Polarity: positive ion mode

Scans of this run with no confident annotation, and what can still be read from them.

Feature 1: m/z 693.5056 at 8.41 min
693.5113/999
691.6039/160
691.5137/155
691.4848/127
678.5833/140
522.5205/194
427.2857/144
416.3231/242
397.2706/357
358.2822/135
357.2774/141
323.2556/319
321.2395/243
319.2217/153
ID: Composition C42H70NaO6+; not identified further. This ion alone may not settle the call.

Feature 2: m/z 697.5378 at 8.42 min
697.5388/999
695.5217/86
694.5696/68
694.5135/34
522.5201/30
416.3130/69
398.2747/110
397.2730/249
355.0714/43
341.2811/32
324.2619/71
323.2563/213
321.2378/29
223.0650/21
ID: Likely formula C42H74O6 ([M+Na]+, ion C42H74NaO6+). This ion alone may not settle the call. Confidence 0.74.
Peak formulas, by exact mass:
- 323.2563: C18H36NaO3+
- 341.2811: C22H38NaO+
- 397.2730: C24H38NaO3+
- 697.5388: C42H74NaO6+ (precursor)

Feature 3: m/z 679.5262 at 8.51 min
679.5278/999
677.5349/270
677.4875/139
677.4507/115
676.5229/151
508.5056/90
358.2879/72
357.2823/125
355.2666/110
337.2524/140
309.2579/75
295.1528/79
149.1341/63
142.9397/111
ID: Tentative composition C42H72NaO5+. This ion alone may not settle the call.

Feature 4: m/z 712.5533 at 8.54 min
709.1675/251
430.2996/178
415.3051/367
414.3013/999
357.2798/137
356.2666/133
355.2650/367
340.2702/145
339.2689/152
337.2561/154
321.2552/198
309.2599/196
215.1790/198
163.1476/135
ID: Likely formula C44H73NO6 ([M+H]+, ion C44H74NO6+). This scan alone may not settle the call. Confidence 0.80.
Peak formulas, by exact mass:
- 163.1476: C12H19+
- 215.1790: C16H23+
- 339.2689: C24H35O+
- 355.2650: C24H35O2+
- 357.2798: C24H37O2+
- 414.3013: C26H40NO3+
Ranked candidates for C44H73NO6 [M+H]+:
- CCCCCC=CCC=CCCCCCCCC(=O)OC1CCC2(C)C(CCC3C2CC(O)C2(C)C(C(C)CCC(=O)NCC(=O)O)CCC32)C1, p=28%
- something else, p=72%

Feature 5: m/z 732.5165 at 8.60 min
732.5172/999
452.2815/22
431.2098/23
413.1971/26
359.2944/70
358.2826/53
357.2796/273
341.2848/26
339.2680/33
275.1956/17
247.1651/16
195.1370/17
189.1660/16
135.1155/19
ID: A weak lead: PS 33:0, C39H76NO10P, [M+H-H2O]+. This scan alone may not settle the call. Confidence 0.68.
Peak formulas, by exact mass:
- 339.2680: C24H35O+
- 341.2848: C24H37O+
- 357.2796: C24H37O2+
- 359.2944: C24H39O2+
- 732.5172: C39H75NO9P+ (precursor)

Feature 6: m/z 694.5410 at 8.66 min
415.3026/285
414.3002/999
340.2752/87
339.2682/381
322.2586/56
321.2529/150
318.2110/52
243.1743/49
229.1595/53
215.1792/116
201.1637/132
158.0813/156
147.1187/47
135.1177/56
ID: Tentatively CCCCCC=CCC=CCCCCCCCC(=O)OC1CCC2(C)C(CCC3C2CC(O)C2(C)C(C(C)CCC(=O)NCC(=O)O)CCC32)C1 or a related isomer (C44H73NO6, [M+H-H2O]+). Confidence 0.58.
Peak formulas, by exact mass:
- 135.1177: C10H15+
- 158.0813: C7H12NO3+
- 201.1637: C15H21+
- 215.1792: C16H23+
- 229.1595: C16H21O+
- 243.1743: C17H23O+
- 339.2682: C24H35O+
- 414.3002: C26H40NO3+
Ranked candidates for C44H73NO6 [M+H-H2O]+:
- CCCCCC=CCC=CCCCCCCCC(=O)OC1CCC2(C)C(CCC3C2CC(O)C2(C)C(C(C)CCC(=O)NCC(=O)O)CCC32)C1, p=58%
- something else, p=42%

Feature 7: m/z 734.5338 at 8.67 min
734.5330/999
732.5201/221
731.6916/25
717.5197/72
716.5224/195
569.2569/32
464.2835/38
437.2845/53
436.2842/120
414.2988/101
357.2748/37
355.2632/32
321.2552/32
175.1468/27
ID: Tentative composition C44H73NNaO6+. Likely class: Steroids and steroid derivatives. Confidence 0.83.
Peak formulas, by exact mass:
- 355.2632: C24H35O2+
- 414.2988: C24H41NNaO3+
- 716.5224: C44H71NNaO5+ loss of H2O
- 734.5330: C44H73NNaO6+ (precursor)

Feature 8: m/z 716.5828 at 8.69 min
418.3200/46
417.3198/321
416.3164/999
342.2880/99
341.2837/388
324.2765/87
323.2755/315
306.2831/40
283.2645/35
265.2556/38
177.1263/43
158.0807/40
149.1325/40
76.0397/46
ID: Likely formula C44H77NO6 ([M+H]+, ion C44H78NO6+). Likely class: Steroids and steroid derivatives. Confidence 0.89.
Peak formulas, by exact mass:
- 76.0397: C2H6NO2+
- 149.1325: C11H17+
- 341.2837: C24H37O+
- 416.3164: C26H42NO3+
Ranked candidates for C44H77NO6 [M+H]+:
- CCCCCCC(O)CCCCCCCCCCC(=O)OC1CCC2(C)C(CCC3C2CCC2(C)C(C(C)CCC(=O)NCC(=O)O)CCC32)C1 (in silico), p=17%
- something else, p=83%

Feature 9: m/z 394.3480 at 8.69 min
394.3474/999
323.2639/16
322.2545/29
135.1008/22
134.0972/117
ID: Likely DODPA, CC(C)(C)CC(C)(C)c1ccc(Nc2ccc(C(C)(C)CC(C)(C)C)cc2)cc1 (C28H43N, [M+H]+). Likely class: Benzene and substituted derivatives. Confidence 0.71.
Peak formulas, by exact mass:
- 134.0972: C9H12N+
- 322.2545: C23H32N+ loss of C5H12
- 394.3474: C28H44N+ (precursor)
Ranked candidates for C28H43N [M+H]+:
- DODPA, CC(C)(C)CC(C)(C)c1ccc(Nc2ccc(C(C)(C)CC(C)(C)C)cc2)cc1, p=71%
- CCCCCC(C)(C)c1ccc(Nc2ccc(C(C)(C)CCCCC)cc2)cc1, p=12%
- CCC(C)(C)C(C)(C)c1ccc(Nc2ccc(C(C)(C)C(C)(C)CC)cc2)cc1, p=4%
- something else, p=13%

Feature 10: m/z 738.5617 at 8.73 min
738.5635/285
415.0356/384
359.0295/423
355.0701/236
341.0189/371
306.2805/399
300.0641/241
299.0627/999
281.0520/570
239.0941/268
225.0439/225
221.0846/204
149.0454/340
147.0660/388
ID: No confident match or formula.

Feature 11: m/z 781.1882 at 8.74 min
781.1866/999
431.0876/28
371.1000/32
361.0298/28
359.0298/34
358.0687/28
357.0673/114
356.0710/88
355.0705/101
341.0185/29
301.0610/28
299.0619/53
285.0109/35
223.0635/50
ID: No confident match or formula.

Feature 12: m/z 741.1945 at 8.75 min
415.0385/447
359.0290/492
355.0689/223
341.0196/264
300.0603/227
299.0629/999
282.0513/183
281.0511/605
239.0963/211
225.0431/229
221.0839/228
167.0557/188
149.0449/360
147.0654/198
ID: Small ions: 149.0449 C5H9O5+, 147.0654 C6H11O4+.

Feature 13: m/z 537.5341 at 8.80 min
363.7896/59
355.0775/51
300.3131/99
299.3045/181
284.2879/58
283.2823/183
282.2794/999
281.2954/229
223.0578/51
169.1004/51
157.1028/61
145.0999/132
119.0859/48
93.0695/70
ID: Likely formula C34H68N2O2 ([M+H]+, ion C34H69N2O2+). This scan alone may not settle the call. Confidence 0.71.
Peak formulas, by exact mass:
- 93.0695: C7H9+
- 119.0859: C9H11+
- 281.2954: C18H37N2+
- 282.2794: C18H36NO+
Ranked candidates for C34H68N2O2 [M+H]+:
- N-[2-(hexadecanoylamino)ethyl]hexadecanamide, CCCCCCCCCCCCCCCC(=O)NCCNC(=O)CCCCCCCCCCCCCCC, p=22%
- 2-hexyl-N-[2-(2-hexyldecanoylamino)ethyl]decanamide, CCCCCCCCC(CCCCCC)C(=O)NCCNC(=O)C(CCCCCC)CCCCCCCC, p=3%
- something else, p=75%

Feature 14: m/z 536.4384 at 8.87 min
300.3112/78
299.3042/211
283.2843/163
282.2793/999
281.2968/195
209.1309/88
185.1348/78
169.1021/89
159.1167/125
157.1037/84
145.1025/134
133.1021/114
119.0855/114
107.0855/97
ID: Small ions: 169.1021 C13H13+, 159.1167 C12H15+, 119.0855 C9H11+, 107.0855 C8H11+.

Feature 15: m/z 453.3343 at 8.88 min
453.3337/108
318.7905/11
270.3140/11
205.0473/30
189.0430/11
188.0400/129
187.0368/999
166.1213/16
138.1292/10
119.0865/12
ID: Tentative composition C28H46NaO3+. Confidence 0.58.
Peak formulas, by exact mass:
- 187.0368: C9H8NaO3+
- 453.3337: C28H46NaO3+ (precursor)
Ranked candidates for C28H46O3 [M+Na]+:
- Cc1c(O)cc2c(c1C=O)OC(C)(CCCC(C)CCCC(C)CCCC(C)C)CC2, p=11%
- Cc1cc(O)c(C=O)c2c1OC(C)(CCCC(C)CCCC(C)CCCC(C)C)CC2, p=10%
- CC(=O)c1c(O)ccc2c1OC(C)(CCCC(C)CCCC(C)CCCC(C)C)CC2, p=6%
- CC(=O)c1cc2c(cc1O)OC(C)(CCCC(C)CCCC(C)CCCC(C)C)CC2, p=4%
- something else, p=69%

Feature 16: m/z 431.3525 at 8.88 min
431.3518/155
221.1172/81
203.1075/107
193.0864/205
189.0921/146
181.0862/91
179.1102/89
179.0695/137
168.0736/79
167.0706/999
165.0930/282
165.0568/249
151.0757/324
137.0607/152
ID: Likely formula C28H46O3 ([M+H]+, ion C28H47O3+). Confidence 0.70.
Peak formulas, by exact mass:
- 137.0607: C8H9O2+
- 151.0757: C9H11O2+
- 167.0706: C9H11O3+
- 181.0862: C10H13O3+
- 189.0921: C12H13O2+
- 193.0864: C11H13O3+
- 203.1075: C13H15O2+
- 221.1172: C13H17O3+
- 431.3518: C28H47O3+ (precursor)
Ranked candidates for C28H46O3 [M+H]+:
- CC1=C(C)C2=C(CCC(C)(CCCC(C)CCCC(C)CCCC(C)C)O2)C(=O)C1=O, p=11%
- CC(=CCC1=C(O)C(C)=C(C)C(=O)C1=O)CCCC(C)CCCC(C)CCCC(C)C, p=6%
- Cc1c(O)cc2c(c1C)OC(C)(CCCC(C)CCCC(C)CCCC(C)C)CC2=O, p=5%
- Cc1c(O)cc2c(c1C=O)OC(C)(CCCC(C)CCCC(C)CCCC(C)C)CC2, p=3%
- something else, p=75%

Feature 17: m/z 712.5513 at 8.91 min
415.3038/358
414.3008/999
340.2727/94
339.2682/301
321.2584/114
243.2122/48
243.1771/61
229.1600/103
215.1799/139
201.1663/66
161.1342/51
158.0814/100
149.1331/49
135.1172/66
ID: Tentatively CCCCCC=CCC=CCCCCCCCC(=O)OC1CCC2(C)C(CCC3C2CC(O)C2(C)C(C(C)CCC(=O)NCC(=O)O)CCC32)C1 or a related isomer (C44H73NO6, [M+H]+). Likely class: Steroids and steroid derivatives. Confidence 0.58.
Peak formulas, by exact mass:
- 135.1172: C10H15+
- 149.1331: C11H17+
- 158.0814: C7H12NO3+
- 215.1799: C16H23+
- 229.1600: C16H21O+
- 321.2584: C24H33+
- 339.2682: C24H35O+
- 414.3008: C26H40NO3+
Ranked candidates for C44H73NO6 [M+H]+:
- CCCCCC=CCC=CCCCCCCCC(=O)OC1CCC2(C)C(CCC3C2CC(O)C2(C)C(C(C)CCC(=O)NCC(=O)O)CCC32)C1, p=58%
- something else, p=42%

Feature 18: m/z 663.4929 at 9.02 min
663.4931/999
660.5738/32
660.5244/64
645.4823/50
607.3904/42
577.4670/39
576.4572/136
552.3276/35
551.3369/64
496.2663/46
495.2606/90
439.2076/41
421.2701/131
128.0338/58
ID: Tentative composition C36H68N2NaO7+. This scan alone may not settle the call.

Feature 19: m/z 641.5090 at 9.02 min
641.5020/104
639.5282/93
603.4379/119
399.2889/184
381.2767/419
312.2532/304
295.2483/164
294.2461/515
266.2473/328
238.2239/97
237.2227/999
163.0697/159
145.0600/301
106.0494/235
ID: Likely formula C36H68N2O7 ([M+H]+, ion C36H69N2O7+). Likely class: Carboxylic acids and derivatives. Confidence 0.94.
Peak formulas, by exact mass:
- 106.0494: C3H8NO3+
- 237.2227: C16H29O+
- 312.2532: C18H34NO3+
- 381.2767: C21H37N2O4+
Ranked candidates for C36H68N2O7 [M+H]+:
- CC(C)CCCCCCCCCCCC(=O)OC(CCCCCCCCCCC(C)C)CC(=O)NCC(=O)NC(CO)C(=O)O, p=10%
- Topostin D (D640), CCCCCCCCCCCCCC(CC(=O)NCC(=O)NC(CO)C(=O)O)OC(=O)CCCCCCCCCCCC(C)C, p=8%
- something else, p=82%

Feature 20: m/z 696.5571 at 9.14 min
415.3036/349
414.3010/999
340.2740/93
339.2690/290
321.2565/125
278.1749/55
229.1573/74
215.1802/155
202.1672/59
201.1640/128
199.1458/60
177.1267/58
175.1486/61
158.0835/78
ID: Tentative composition C44H74NO5+. Confidence 0.81.
Peak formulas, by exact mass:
- 175.1486: C13H19+
- 201.1640: C15H21+
- 215.1802: C16H23+
- 278.1749: C16H24NO3+
- 339.2690: C24H35O+
- 414.3010: C26H40NO3+

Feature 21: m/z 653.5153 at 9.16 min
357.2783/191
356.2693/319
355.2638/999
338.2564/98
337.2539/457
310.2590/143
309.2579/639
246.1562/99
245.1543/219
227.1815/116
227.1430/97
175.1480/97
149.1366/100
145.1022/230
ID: Likely formula C42H68O5 ([M+H]+, ion C42H69O5+). Likely class: Steroids and steroid derivatives. Confidence 0.89.
Peak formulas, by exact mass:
- 145.1022: C11H13+
- 175.1480: C13H19+
- 227.1430: C16H19O+
- 245.1543: C16H21O2+
- 309.2579: C23H33+
- 337.2539: C24H33O+
- 355.2638: C24H35O2+
- 357.2783: C24H37O2+
Ranked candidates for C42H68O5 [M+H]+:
- CCCCCC=CCC=CCCCCCCCC(=O)OC1CCC2(C)C(CCC3C2CC(=O)C2(C)C(C(C)CCC(=O)O)CCC32)C1 (in silico), p=21%
- something else, p=79%

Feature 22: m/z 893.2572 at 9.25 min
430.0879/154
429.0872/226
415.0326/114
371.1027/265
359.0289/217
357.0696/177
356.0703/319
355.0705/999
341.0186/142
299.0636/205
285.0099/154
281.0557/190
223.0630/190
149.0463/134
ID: Likely siloxane background ion. Confidence 0.95.

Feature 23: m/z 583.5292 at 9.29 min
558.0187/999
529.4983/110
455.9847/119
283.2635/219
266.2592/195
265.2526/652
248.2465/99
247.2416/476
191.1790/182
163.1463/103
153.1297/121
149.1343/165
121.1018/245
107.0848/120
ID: Likely formula C36H70O5 ([M+H]+, ion C36H71O5+). Likely class: Fatty Acyls. This scan alone may not settle the call. Confidence 0.91.
Peak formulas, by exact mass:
- 107.0848: C8H11+
- 121.1018: C9H13+
- 191.1790: C14H23+
- 247.2416: C18H31+
- 265.2526: C18H33O+
- 283.2635: C18H35O2+
- 529.4983: C36H65O2+ loss of 3 H2O
Ranked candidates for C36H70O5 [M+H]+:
- 12-(12-hydroxyoctadecanoyloxy)octadecanoic acid, CCCCCCC(O)CCCCCCCCCCC(=O)OC(CCCCCC)CCCCCCCCCCC(=O)O, p=11%
- 12-(7-hydroxyoctadecanoyloxy)octadecanoic acid, CCCCCCCCCCCC(O)CCCCCC(=O)OC(CCCCCC)CCCCCCCCCCC(=O)O, p=5%
- something else, p=84%

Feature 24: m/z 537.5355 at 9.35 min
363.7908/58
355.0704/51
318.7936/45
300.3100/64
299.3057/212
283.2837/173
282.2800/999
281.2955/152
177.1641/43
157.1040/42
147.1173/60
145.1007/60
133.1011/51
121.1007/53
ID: Tentatively N-[2-(hexadecanoylamino)ethyl]hexadecanamide, CCCCCCCCCCCCCCCC(=O)NCCNC(=O)CCCCCCCCCCCCCCC or a related isomer (C34H68N2O2, [M+H]+). Likely class: Fatty Acyls. Confidence 0.62.
Peak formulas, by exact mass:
- 121.1007: C9H13+
- 133.1011: C10H13+
- 145.1007: C11H13+
- 147.1173: C11H15+
- 177.1641: C13H21+
- 281.2955: C18H37N2+
- 282.2800: C18H36NO+
- 299.3057: C18H39N2O+
Ranked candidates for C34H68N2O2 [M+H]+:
- N-[2-(hexadecanoylamino)ethyl]hexadecanamide, CCCCCCCCCCCCCCCC(=O)NCCNC(=O)CCCCCCCCCCCCCCC, p=62%
- something else, p=38%

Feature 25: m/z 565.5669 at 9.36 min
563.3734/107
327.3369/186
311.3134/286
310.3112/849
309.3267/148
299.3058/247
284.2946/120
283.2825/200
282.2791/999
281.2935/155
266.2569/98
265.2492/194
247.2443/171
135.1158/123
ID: Tentatively N-[2-(hexadecanoylamino)ethyl]octadecanamide, CCCCCCCCCCCCCCCCCC(=O)NCCNC(=O)CCCCCCCCCCCCCCC or a related isomer (C36H72N2O2, [M+H]+). This scan alone may not settle the call. Confidence 0.69.
Peak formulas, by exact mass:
- 282.2791: C18H36NO+
- 284.2946: C18H38NO+
- 299.3058: C18H39N2O+
- 309.3267: C20H41N2+
- 310.3112: C20H40NO+
- 327.3369: C20H43N2O+
Ranked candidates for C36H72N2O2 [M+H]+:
- N-[2-(hexadecanoylamino)ethyl]octadecanamide, CCCCCCCCCCCCCCCCCC(=O)NCCNC(=O)CCCCCCCCCCCCCCC, p=69%
- something else, p=31%

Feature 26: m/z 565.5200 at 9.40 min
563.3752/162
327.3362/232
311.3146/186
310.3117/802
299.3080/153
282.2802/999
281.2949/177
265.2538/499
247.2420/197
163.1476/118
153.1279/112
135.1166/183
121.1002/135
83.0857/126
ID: Composition C36H69O4+; not identified further. This scan alone may not settle the call. Much of the strong signal is not assigned to this ion.

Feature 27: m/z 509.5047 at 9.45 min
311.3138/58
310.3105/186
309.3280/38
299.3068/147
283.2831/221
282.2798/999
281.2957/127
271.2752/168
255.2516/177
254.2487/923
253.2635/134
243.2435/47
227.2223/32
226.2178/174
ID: Tentatively N-[2-(tetradecanoylamino)ethyl]hexadecanamide, CCCCCCCCCCCCCCCC(=O)NCCNC(=O)CCCCCCCCCCCCC or a related isomer (C32H64N2O2, [M+H]+). Likely class: Fatty Acyls. Confidence 0.50.
Peak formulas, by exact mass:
- 226.2178: C14H28NO+
- 243.2435: C14H31N2O+
- 253.2635: C16H33N2+
- 254.2487: C16H32NO+
- 271.2752: C16H35N2O+
- 281.2957: C18H37N2+
- 282.2798: C18H36NO+
- 299.3068: C18H39N2O+
- 310.3105: C20H40NO+ loss of C12H25NO
Ranked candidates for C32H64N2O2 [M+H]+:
- N-[2-(tetradecanoylamino)ethyl]hexadecanamide, CCCCCCCCCCCCCCCC(=O)NCCNC(=O)CCCCCCCCCCCCC, p=50%
- something else, p=50%

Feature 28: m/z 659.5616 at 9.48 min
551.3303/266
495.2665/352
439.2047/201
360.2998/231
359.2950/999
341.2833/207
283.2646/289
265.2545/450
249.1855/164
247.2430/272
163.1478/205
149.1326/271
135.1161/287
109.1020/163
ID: Likely formula C42H74O5 ([M+H]+, ion C42H75O5+). Confidence 0.80.
Peak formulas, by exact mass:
- 109.1020: C8H13+
- 135.1161: C10H15+
- 149.1326: C11H17+
- 163.1478: C12H19+
- 247.2430: C18H31+
- 249.1855: C16H25O2+
- 283.2646: C18H35O2+
- 341.2833: C24H37O+
- 359.2950: C24H39O2+
Ranked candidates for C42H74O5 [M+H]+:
- CCCCCCC(O)CCCCCCCCCCC(=O)OC1CCC2(C)C(CCC3C2CCC2(C)C(C(C)CCC(=O)O)CCC32)C1 (in silico), p=11%
- CCCCCCC(O)CCCCCCCCCCC(=O)OC1CC2C(CCC3CCCCC32C)C2CCC(C(C)CCC(=O)O)C12C (in silico), p=8%
- something else, p=81%

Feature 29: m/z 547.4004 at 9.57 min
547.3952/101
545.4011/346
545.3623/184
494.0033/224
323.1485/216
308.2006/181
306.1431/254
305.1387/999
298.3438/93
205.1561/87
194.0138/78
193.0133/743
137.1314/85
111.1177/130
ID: Likely formula C33H54O6 ([M+H]+, ion C33H55O6+). Likely class: Benzene and substituted derivatives. Confidence 0.97.
Peak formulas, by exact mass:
- 111.1177: C8H15+
- 193.0133: C9H5O5+
- 305.1387: C17H21O5+
- 323.1485: C17H23O6+
- 547.3952: C33H55O6+ (precursor)
Ranked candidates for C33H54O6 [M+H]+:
- Tris(2-ethylhexyl)trimellitate, CCCCC(CC)COC(=O)c1ccc(C(=O)OCC(CC)CCCC)c(C(=O)OCC(CC)CCCC)c1, p=27%
- trioctyl benzene-1,2,4-tricarboxylate, CCCCCCCCOC(=O)c1ccc(C(=O)OCCCCCCCC)c(C(=O)OCCCCCCCC)c1, p=19%
- tris(6-methylheptyl) benzene-1,2,4-tricarboxylate, CC(C)CCCCCOC(=O)c1ccc(C(=O)OCCCCCC(C)C)c(C(=O)OCCCCCC(C)C)c1, p=5%
- trioctan-2-yl benzene-1,2,4-tricarboxylate, CCCCCCC(C)OC(=O)c1ccc(C(=O)OC(C)CCCCCC)c(C(=O)OC(C)CCCCCC)c1, p=4%
- something else, p=45%
